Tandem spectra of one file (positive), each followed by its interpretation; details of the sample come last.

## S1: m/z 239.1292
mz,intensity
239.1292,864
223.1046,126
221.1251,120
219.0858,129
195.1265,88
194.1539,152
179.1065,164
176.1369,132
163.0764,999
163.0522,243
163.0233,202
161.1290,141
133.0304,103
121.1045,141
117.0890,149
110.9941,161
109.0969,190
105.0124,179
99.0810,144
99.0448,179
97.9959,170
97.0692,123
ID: Ion formula C13H19O4+; adduct and structure open. This scan alone may not settle the call. It comes off at 3.9 min.

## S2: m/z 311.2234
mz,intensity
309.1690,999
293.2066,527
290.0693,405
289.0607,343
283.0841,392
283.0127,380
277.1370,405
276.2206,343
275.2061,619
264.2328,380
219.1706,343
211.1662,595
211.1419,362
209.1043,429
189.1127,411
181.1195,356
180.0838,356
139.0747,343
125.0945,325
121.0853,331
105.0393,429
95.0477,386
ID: Best ion formula, uncertain: C18H31O4+. This scan alone may not settle the call. Some main peaks are unassigned, so the spectrum may be mixed. It comes off at 3.9 min.

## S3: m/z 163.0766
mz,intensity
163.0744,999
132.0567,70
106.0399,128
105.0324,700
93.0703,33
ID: Ion formula C10H11O2+; adduct and structure open. This scan alone may not settle the call. It comes off at 3.9 min.
Possible structures for C10H10O2 [M+H]+ (probability): Benzoylacetone, CC(=O)CC(=O)c1ccccc1 (44%) | Allyl benzoate, C=CCOC(=O)c1ccccc1 (9%) | other (47%)

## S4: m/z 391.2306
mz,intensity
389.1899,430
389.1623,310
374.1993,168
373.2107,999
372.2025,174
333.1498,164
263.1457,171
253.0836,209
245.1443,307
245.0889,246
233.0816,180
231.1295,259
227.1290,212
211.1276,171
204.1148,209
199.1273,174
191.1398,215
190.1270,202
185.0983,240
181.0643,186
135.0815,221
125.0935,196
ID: Ion formula C19H35O8+; adduct and structure open. This scan alone may not settle the call. Some main peaks are unassigned, so the spectrum may be mixed. It comes off at 4.0 min.

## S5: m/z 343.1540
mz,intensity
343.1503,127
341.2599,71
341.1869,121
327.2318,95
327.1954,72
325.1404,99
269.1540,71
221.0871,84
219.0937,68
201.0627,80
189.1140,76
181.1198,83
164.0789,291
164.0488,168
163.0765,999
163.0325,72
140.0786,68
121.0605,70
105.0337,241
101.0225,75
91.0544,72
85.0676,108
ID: Fragments: 163.0765 C10H11O2+, 105.0337 C7H5O+. Likely Di(propylene glycol) dibenzoate, CC(COCC(C)OC(=O)c1ccccc1)OC(=O)c1ccccc1 or a close isomer (C20H22O5, [M+H]+). It comes off at 4.0 min.
Possible structures for C20H22O5 [M+H]+ (probability): Di(propylene glycol) dibenzoate, CC(COCC(C)OC(=O)c1ccccc1)OC(=O)c1ccccc1 (43%) | 3-(3-benzoyloxypropoxy)propyl benzoate, O=C(OCCCOCCCOC(=O)c1ccccc1)c1ccccc1 (7%) | 2-(2-benzoyloxypropoxy)propyl benzoate, CC(COC(=O)c1ccccc1)OCC(C)OC(=O)c1ccccc1 (6%) | other (44%)

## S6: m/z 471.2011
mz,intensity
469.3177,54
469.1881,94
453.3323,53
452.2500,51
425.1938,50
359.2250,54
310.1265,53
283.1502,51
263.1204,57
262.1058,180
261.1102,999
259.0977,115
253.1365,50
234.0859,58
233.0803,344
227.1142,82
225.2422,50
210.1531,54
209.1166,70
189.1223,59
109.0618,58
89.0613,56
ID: C24H32NaO8+; most likely C24H32O8 as [M+Na]+. No structure assigned. This scan alone may not settle the call. It comes off at 4.0 min.

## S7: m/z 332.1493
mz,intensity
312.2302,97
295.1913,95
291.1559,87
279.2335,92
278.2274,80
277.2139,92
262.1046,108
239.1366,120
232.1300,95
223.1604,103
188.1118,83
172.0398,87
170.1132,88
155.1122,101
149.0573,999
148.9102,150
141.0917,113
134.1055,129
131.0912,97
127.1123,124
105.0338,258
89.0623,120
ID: Ion formula C18H22NO5+; adduct and structure open. This scan alone may not settle the call. Some main peaks are unassigned, so the spectrum may be mixed. It comes off at 4.0 min.

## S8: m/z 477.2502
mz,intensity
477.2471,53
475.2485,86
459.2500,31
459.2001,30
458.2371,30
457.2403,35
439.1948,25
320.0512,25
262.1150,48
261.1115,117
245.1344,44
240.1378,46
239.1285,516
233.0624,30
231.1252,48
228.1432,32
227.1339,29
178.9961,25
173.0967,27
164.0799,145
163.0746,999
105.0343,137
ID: Peaks explained: 239.1285 C13H19O4+, 163.0746 C10H11O2+, 105.0343 C7H5O+. Best ion formula, uncertain: C26H37O8+. It comes off at 4.0 min.

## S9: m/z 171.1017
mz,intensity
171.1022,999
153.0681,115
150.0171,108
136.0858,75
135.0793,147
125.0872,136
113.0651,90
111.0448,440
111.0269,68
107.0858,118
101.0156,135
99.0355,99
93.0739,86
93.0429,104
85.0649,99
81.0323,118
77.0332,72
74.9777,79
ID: Mass differences fit CH2O2 + H2O to 107.0858. Ion formula C9H15O3+; adduct and structure open. This scan alone may not settle the call. It comes off at 4.1 min.

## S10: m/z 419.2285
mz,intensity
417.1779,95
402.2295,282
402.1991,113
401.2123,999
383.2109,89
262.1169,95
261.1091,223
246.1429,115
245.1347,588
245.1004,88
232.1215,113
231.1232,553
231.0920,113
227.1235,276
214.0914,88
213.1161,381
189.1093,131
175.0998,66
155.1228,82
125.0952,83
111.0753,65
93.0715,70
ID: Ion formula C20H35O9+; adduct and structure open. This scan alone may not settle the call. It comes off at 4.1 min.

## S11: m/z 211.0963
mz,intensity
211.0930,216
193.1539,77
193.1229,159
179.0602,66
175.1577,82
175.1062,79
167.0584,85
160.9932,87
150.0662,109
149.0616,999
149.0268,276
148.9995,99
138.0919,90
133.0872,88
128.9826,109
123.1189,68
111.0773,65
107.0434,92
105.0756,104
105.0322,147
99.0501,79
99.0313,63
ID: Likely 2-(2-Hydroxyethoxy)ethyl benzoate, O=C(OCCOCCO)c1ccccc1 (C11H14O4, [M+H]+). This scan alone may not settle the call. It comes off at 4.1 min.
Possible structures for C11H14O4 [M+H]+ (probability): 2-(2-Hydroxyethoxy)ethyl benzoate, O=C(OCCOCCO)c1ccccc1 (77%) | other (23%)

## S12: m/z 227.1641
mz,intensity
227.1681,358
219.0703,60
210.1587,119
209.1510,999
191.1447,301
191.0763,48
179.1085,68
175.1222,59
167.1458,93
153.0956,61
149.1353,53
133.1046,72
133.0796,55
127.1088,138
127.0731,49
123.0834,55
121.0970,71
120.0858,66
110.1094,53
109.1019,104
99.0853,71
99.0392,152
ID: Mass differences fit 2 H2O to 191.1447. C13H23O3+; most likely C13H22O3 as [M+H]+. No structure assigned. It comes off at 4.2 min.

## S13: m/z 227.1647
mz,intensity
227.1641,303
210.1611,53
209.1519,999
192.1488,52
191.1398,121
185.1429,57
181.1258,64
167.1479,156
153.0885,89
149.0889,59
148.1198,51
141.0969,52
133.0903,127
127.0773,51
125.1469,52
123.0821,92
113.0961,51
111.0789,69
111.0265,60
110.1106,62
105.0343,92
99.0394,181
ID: C13H23O3+; most likely C13H22O3 as [M+H]+. No structure assigned. It comes off at 4.2 min.
Possible structures for C13H22O3 [M+H]+ (probability): 3-acetyl-5,5-dimethyl-4-pentyloxolan-2-one, CCCCCC1C(C(C)=O)C(=O)OC1(C)C (10%) | CCC(=O)C(C)C1OC2(C)CCC(O2)C1C (5%) | CC12CCC(O)C(C)(C)C13CCC(C2)OO3 (3%) | other (82%)

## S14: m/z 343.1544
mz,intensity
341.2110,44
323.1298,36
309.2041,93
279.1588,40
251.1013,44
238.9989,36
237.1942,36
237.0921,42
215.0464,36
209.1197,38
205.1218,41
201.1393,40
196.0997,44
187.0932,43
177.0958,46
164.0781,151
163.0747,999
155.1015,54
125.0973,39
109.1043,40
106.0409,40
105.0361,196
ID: Main product ions: 237.0921 C16H13O2+, 205.1218 C13H17O2+, 163.0747 C10H11O2+. [M+H]+ of C20H22O5; best candidate, uncertain: Di(propylene glycol) dibenzoate, CC(COCC(C)OC(=O)c1ccccc1)OC(=O)c1ccccc1. It comes off at 4.2 min.
Possible structures for C20H22O5 [M+H]+ (probability): Di(propylene glycol) dibenzoate, CC(COCC(C)OC(=O)c1ccccc1)OC(=O)c1ccccc1 (63%) | 2-(2-benzoyloxypropoxy)propyl benzoate, CC(COC(=O)c1ccccc1)OCC(C)OC(=O)c1ccccc1 (8%) | 3-(3-benzoyloxypropoxy)propyl benzoate, O=C(OCCCOCCCOC(=O)c1ccccc1)c1ccccc1 (6%) | other (23%)

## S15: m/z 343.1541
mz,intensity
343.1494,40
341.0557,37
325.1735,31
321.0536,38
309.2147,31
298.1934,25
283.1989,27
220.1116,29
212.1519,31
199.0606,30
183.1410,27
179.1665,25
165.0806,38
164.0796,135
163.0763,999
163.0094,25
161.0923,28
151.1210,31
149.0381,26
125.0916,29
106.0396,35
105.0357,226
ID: Likely Di(propylene glycol) dibenzoate, CC(COCC(C)OC(=O)c1ccccc1)OC(=O)c1ccccc1 (C20H22O5, [M+H]+). This scan alone may not settle the call. It comes off at 4.2 min.
Possible structures for C20H22O5 [M+H]+ (probability): Di(propylene glycol) dibenzoate, CC(COCC(C)OC(=O)c1ccccc1)OC(=O)c1ccccc1 (72%) | 2-(2-benzoyloxypropoxy)propyl benzoate, CC(COC(=O)c1ccccc1)OCC(C)OC(=O)c1ccccc1 (4%) | other (24%)

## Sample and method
Organism: Homo sapiens
MS platform: maXis
Preparation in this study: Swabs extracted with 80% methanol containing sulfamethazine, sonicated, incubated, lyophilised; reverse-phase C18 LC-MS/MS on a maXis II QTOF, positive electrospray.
Treatment: decomposition of donor body outdoors
Method: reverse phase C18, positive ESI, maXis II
Extract: 80% methanol
Clinical group: deceased
Material: skin swab
Study: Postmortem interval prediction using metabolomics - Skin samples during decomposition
